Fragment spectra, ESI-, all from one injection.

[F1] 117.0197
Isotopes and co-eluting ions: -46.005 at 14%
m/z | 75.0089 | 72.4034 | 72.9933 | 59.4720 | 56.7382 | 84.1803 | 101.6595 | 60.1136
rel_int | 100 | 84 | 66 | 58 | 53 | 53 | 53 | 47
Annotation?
The ion is C4H5O4-. Some main peaks are unassigned, so the spectrum may be mixed. Retention time: 1408 s. CE 37.

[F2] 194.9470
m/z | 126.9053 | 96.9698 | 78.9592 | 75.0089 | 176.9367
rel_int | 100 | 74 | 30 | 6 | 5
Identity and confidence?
Likely inorganic or metal-containing ion. Retention time: 1422 s. CE 37.

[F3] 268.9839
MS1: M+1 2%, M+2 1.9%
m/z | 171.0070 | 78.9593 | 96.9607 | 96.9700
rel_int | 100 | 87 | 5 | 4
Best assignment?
Likely inorganic or metal-containing ion. Retention time: 1384 s. CE 37.

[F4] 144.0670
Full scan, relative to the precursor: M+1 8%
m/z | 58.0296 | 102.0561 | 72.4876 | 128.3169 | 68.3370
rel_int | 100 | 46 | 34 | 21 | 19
annotation | C2H4NO- (C4H6O2 lost) | C4H8NO2- (C2H2O lost) | - | - | -
What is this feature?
[M-H]- of C6H11NO3; best candidate, uncertain: 4-acetamidobutanoate, CC(=O)NCCCC(=O)O. Retention time: 1423 s. CE 37.
Candidates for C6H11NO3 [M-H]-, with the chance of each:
- 4-acetamidobutanoate, CC(=O)NCCCC(=O)O, p=69%
- 2-acetamidobutanoic acid, CCC(NC(C)=O)C(=O)O, p=3%
- 3-acetamidobutanoic acid, CC(=O)NC(C)CC(=O)O, p=3%
- none of these, p=25%

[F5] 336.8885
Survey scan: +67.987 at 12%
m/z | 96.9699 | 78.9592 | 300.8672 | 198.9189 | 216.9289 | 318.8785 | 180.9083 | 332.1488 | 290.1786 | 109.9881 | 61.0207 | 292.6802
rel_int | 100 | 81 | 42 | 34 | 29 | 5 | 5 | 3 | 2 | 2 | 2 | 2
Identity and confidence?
Likely inorganic or metal-containing ion. Retention time: 1390 s. CE 37.

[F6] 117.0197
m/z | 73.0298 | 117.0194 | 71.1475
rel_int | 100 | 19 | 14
annotation | C3H5O2- (CO2 lost) | C4H5O4- (precursor) | -
Which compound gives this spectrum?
The ion is C4H5O4-. A better scan would help confirm this. Retention time: 1421 s. CE 37.

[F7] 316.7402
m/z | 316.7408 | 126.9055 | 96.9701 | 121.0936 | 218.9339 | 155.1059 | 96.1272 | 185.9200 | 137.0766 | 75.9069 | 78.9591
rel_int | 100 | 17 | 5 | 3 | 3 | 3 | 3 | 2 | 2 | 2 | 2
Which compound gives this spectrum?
Likely inorganic or metal-containing ion. Retention time: 1385 s. CE 37.

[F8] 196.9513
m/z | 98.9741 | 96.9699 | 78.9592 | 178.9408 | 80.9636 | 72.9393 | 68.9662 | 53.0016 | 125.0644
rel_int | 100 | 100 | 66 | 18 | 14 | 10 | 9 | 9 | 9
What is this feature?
Likely inorganic or metal-containing ion. Retention time: 1381 s. CE 37.

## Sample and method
Sample origin: Mus musculus
Mass spectrometer: Thermo Q Exactive Plus Orbitrap
Preparation in this study: Hepatocytes extracted on dry ice with 80:20 methanol:water, dried, reconstituted in acetonitrile:methanol:water; mixed mode HILICpak VT50 2D column, Q Exactive Plus, negative ESI, full MS 65-975 m/z.
Study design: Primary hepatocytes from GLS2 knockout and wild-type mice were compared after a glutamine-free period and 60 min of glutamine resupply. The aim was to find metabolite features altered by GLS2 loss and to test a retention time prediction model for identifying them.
Genotype: wild type
Treatment: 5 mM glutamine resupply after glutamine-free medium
Material: primary hepatocytes
Time: 60 min after glutamine
Project: GLS2KO vs WT mouse hepatocytes
